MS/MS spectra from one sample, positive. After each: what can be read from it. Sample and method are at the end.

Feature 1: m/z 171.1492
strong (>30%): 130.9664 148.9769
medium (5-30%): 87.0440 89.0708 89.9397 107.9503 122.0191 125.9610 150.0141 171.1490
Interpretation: Tentative composition C9H19N2O+. Some main peaks are unassigned, so the spectrum may be mixed. Retention 228 s.

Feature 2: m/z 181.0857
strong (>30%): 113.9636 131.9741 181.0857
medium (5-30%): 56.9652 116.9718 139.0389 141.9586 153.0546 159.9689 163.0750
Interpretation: Neutral losses: H2O to 163.0750, C2H4 to 153.0546, C3H6 to 139.0389. Peaks explained: 163.0750 C10H11O2+, 153.0546 C8H9O3+, 139.0389 C7H7O3+. Composition C10H13O3+; not identified further. Some main peaks are unassigned, so the spectrum may be mixed. Retention 222 s.

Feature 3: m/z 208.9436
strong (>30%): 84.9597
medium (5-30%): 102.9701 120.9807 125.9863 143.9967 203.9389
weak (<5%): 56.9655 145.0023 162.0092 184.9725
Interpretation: Likely inorganic or metal-containing ion. Estimated probability 0.80. Retention 229 s.

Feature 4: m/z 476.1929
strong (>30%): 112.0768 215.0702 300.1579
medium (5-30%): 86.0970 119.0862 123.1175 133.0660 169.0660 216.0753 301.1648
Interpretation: Assigned ions: 301.1648 C15H25O6+, 300.1579 C18H22NO3+, 215.0702 C13H11O3+, 86.0970 C5H12N+. C24H30NO9+; most likely C24H29NO9 as [M+H]+. No structure assigned. Estimated probability 0.81. Retention 222 s.

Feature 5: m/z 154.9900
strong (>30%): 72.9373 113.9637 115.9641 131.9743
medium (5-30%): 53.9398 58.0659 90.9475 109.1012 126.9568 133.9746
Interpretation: Likely inorganic or metal-containing ion. Estimated probability 0.80. Retention 222 s.

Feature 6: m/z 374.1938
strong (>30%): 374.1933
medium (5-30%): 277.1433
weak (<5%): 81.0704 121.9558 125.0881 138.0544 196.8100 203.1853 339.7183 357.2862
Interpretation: Tentative composition C19H29NNaO5+. This scan alone may not settle the call. Estimated probability 0.82. Retention 234 s.
Candidates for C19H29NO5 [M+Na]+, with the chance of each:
0.34 dipivefrin, CNCC(O)c1ccc(OC(=O)C(C)(C)C)c(OC(=O)C(C)(C)C)c1
0.66 none of these

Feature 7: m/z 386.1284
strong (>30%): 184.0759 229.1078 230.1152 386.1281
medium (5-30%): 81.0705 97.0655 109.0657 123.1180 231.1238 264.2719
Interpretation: Formula candidates: C13H24NO12+ (score 0.52, explains 66%). Assuming C13H24NO12+: assigned ions: 231.1238 C11H19O5+, 229.1078 C11H17O5+, 184.0759 C12H10NO+. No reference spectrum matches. Retention 230 s.

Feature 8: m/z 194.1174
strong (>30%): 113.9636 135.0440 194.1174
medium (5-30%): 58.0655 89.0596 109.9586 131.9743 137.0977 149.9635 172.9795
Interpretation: Neutral losses: C3H9N to 135.0440. Fragments: 135.0440 C8H7O2+, 58.0655 C3H8N+. Tentative composition C11H16NO2+. Retention 222 s.

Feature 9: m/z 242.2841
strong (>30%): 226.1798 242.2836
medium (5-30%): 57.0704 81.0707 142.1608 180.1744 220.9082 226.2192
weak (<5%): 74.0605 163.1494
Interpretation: Composition C16H36N+; not identified further. This scan alone may not settle the call. Retention 220 s.

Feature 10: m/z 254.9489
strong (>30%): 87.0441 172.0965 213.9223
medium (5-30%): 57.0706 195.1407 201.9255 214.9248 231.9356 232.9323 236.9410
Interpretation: Likely inorganic or metal-containing ion. This scan alone may not settle the call. Estimated probability 0.78. Retention 233 s.

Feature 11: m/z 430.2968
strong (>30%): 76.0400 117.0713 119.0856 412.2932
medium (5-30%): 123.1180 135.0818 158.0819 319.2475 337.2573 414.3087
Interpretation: Composition C26H40NO4+; not identified further. This scan alone may not settle the call. Retention 231 s.

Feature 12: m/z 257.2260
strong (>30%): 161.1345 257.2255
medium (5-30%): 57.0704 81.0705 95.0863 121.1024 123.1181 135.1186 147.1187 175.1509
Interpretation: Tentative composition C19H29+. This scan alone may not settle the call. Retention 229 s.

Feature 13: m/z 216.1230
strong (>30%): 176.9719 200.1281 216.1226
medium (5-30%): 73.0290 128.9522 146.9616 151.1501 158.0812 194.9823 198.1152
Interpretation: Tentative composition C10H18NO4+. This scan alone may not settle the call. Some main peaks are unassigned, so the spectrum may be mixed. Retention 227 s.

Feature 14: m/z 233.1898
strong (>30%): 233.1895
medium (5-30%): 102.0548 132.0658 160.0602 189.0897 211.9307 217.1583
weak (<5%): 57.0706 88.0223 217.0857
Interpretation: Small ions: 57.0706 C4H9+. No confident formula. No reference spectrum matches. Retention 228 s.

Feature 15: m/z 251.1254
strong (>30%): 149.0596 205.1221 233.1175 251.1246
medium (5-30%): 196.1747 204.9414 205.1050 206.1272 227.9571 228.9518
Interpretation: No confident formula. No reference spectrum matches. Retention 232 s.

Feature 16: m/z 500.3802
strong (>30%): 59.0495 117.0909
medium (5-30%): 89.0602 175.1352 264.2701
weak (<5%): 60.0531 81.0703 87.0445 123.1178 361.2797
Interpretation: Peaks explained: 117.0909 C6H13O2+, 89.0602 C4H9O2+, 81.0703 C6H9+, 59.0495 C3H7O+. Tentatively PPG (8), CC(O)COC(C)COC(C)COC(C)COC(C)COC(C)COC(C)COC(C)CO (C24H50O9, [M+NH4]+). Estimated probability 0.70. Retention 239 s.
Candidates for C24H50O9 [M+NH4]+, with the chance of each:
0.70 PPG (8), CC(O)COC(C)COC(C)COC(C)COC(C)COC(C)COC(C)COC(C)CO
0.06 CC(O)COC(C)COC(C)COC(C)COCC(C)OCC(C)OCC(C)OCC(C)O
0.24 none of these

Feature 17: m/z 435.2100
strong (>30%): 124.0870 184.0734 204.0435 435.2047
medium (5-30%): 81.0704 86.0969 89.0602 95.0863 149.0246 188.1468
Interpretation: Small ions: 95.0863 C7H11+, 89.0602 C4H9O2+, 86.0969 C5H12N+, 81.0704 C6H9+. No confident formula. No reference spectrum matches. Retention 235 s.

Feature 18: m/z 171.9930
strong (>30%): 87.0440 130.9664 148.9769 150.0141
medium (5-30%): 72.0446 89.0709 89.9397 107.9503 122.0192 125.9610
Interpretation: Likely inorganic or metal-containing ion. This scan alone may not settle the call. Estimated probability 0.78. Retention 225 s.

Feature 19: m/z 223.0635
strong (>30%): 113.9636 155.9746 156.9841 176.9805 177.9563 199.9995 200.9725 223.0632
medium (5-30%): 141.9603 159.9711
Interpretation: Likely inorganic or metal-containing ion. This scan alone may not settle the call. Estimated probability 0.78. Retention 239 s.

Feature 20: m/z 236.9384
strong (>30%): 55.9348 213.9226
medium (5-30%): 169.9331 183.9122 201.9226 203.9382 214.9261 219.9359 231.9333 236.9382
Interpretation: Likely inorganic or metal-containing ion. Estimated probability 0.80. Retention 220 s.

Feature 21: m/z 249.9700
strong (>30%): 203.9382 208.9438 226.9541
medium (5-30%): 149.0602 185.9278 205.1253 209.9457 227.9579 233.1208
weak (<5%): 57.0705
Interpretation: Likely inorganic or metal-containing ion. Estimated probability 0.80. Retention 234 s.

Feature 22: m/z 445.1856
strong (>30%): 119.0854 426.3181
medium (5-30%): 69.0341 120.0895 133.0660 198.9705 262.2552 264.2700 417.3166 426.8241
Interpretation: C24H29O8+; most likely C24H28O8 as [M+H]+. No structure assigned. This scan alone may not settle the call. Estimated probability 0.71. Retention 236 s.

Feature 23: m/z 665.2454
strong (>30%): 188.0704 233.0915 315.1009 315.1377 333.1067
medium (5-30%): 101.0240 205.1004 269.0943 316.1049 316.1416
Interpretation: Tentative composition C30H42NaO15+. This ion alone may not settle the call. Estimated probability 0.53. Retention 221 s.

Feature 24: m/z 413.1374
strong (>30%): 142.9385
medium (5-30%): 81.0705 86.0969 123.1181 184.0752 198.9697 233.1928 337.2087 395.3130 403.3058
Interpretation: Small ions: 86.0969 C5H12N+, 81.0705 C6H9+. No confident formula. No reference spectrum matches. Retention 225 s.

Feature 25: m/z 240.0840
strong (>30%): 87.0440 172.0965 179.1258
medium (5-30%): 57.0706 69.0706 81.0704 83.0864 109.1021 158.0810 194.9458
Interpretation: Fragment formulas: 158.0810 C7H12NO3+, 87.0440 C4H7O2+, 83.0864 C6H11+, 81.0704 C6H9+. C11H14NO5+; most likely C11H13NO5 as [M+H]+. No structure assigned. Estimated probability 0.70. Retention 241 s.

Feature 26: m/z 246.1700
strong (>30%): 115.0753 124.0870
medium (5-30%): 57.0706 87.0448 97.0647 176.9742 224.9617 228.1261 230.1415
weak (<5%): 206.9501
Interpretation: Fragments: 115.0753 C6H11O2+, 97.0647 C6H9O+. C12H24NO4+; most likely C12H20O4 as [M+NH4]+. No structure assigned. Retention 232 s.

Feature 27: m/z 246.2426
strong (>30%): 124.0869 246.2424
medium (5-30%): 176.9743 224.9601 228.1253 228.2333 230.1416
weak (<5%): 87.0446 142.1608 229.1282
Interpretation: Tentative composition C14H32NO2+. Retention 220 s.

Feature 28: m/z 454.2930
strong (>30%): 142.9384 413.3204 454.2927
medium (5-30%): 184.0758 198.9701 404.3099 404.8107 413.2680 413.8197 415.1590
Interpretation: Composition C26H41NNaO4+; not identified further. This ion alone may not settle the call. Some main peaks are unassigned, so the spectrum may be mixed. Retention 238 s.

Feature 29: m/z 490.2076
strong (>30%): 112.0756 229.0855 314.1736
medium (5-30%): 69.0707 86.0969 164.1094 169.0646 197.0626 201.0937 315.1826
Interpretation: Neutral losses: C6H8O6 to 314.1736. Assigned ions: 314.1736 C19H24NO3+, 229.0855 C14H13O3+, 169.0646 C12H9O+, 112.0756 C6H10NO+. C25H32NO9+; most likely C25H31NO9 as [M+H]+. No structure assigned. Estimated probability 0.89. Retention 231 s.
Candidates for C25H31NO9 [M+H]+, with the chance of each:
0.15 COc1cc(C=CC=CC=CC(=O)N2CCCCC2)ccc1OC1OC(C(=O)O)C(O)C(O)C1O (in silico)
0.85 none of these

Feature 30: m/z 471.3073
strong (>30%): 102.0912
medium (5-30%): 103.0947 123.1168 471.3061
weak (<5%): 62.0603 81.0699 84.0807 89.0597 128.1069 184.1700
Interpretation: Assigned ions: 123.1168 C9H15+, 102.0912 C5H12NO+, 81.0699 C6H9+. Tentative composition C24H43N2O7+. Estimated probability 0.80. Retention 217 s.

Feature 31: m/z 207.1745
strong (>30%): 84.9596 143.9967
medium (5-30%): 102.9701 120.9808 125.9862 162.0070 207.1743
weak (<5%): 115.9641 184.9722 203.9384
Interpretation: Tentative composition C14H23O+. This scan alone may not settle the call. Some main peaks are unassigned, so the spectrum may be mixed. Retention 230 s.

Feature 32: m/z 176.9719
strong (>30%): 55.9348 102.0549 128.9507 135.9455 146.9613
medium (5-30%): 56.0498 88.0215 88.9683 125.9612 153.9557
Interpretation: Likely inorganic or metal-containing ion. Estimated probability 0.80. Retention 239 s.

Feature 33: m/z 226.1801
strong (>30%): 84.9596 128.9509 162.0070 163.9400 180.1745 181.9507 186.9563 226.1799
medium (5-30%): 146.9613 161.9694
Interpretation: Neutral losses: CH2O2 to 180.1745. Composition C13H24NO2+; not identified further. This scan alone may not settle the call. Some main peaks are unassigned, so the spectrum may be mixed. Retention 218 s.

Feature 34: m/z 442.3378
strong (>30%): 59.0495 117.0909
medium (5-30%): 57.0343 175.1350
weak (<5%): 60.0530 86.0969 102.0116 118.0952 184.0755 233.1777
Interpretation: Peaks explained: 117.0909 C6H13O2+, 59.0495 C3H7O+, 57.0343 C3H5O+. Likely PPG (7), CC(O)COC(C)COC(C)COC(C)COC(C)COC(C)COC(C)CO (C21H44O8, [M+NH4]+). Estimated probability 0.85. Retention 218 s.
Candidates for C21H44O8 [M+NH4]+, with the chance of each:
0.85 PPG (7), CC(O)COC(C)COC(C)COC(C)COC(C)COC(C)COC(C)CO
0.03 CC(O)COCC(C)OCC(C)OCC(C)OCC(C)OCC(C)OCC(C)O
0.12 none of these

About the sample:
Organism: Homo sapiens
Acquired on: Q Exactive
Study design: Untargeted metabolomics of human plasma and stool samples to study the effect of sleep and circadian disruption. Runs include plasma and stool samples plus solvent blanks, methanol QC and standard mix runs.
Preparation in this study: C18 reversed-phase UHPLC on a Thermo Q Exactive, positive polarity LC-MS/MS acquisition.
Method: C18 RP-UHPLC, positive mode, Q Exactive
Material: blood plasma
Dataset: ONR HumanStudy
Tags: Sleep
